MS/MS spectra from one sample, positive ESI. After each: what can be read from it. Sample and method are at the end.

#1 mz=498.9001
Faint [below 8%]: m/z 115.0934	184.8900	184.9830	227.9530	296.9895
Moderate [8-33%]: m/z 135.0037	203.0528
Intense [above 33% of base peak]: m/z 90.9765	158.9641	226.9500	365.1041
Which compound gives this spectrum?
Reads as inorganic or metal-containing ion. Confidence 0.80. RT 726 s.

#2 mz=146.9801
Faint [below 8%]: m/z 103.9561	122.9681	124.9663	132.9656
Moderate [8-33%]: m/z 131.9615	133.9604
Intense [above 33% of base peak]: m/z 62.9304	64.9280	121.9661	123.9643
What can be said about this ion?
Reads as inorganic or metal-containing ion. Confidence 0.80. RT 727 s.

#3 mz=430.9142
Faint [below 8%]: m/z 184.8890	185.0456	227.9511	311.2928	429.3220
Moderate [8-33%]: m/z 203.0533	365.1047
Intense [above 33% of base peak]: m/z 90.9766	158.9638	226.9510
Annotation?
Reads as salt cluster ion (C6H6O12Na7+). Confidence 0.84. RT 728 s.

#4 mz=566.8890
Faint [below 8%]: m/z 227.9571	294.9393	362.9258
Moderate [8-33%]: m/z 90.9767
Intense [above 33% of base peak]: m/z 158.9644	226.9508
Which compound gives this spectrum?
Reads as inorganic or metal-containing ion. Confidence 0.80. RT 728 s.

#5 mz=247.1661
Faint [below 8%]: m/z 83.0620	125.0855	149.0895	165.1163
Moderate [8-33%]: m/z 107.0604 [C6H7N2+]	148.0878
Intense [above 33% of base peak]: m/z 124.0866 [C6H10N3+]
Best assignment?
Best ion formula, uncertain: C12H19N6+. This spectrum alone may not be enough to confirm it. Confidence 0.57. RT 730 s.

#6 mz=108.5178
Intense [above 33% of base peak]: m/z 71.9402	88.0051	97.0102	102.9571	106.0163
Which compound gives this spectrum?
Reads as inorganic or metal-containing ion. A better scan would help confirm this. Confidence 0.78. RT 732 s.

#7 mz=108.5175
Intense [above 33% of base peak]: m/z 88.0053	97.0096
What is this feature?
Reads as inorganic or metal-containing ion. A better scan would help confirm this. Confidence 0.78. RT 733 s.

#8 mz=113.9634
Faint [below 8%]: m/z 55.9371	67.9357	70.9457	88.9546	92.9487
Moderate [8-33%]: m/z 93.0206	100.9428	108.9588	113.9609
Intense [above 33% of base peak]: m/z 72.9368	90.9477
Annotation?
Reads as inorganic or metal-containing ion. Confidence 0.80. RT 744 s.

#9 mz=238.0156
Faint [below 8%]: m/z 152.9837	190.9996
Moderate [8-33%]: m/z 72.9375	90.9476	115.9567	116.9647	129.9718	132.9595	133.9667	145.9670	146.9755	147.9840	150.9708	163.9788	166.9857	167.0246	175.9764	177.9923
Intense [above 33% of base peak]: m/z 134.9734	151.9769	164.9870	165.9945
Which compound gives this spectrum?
Reads as inorganic or metal-containing ion. Confidence 0.80. RT 751 s.

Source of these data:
Sample origin: Malus domestica
Instrument: maXis
Run details: strain: Granny; material: apple cider
Accession: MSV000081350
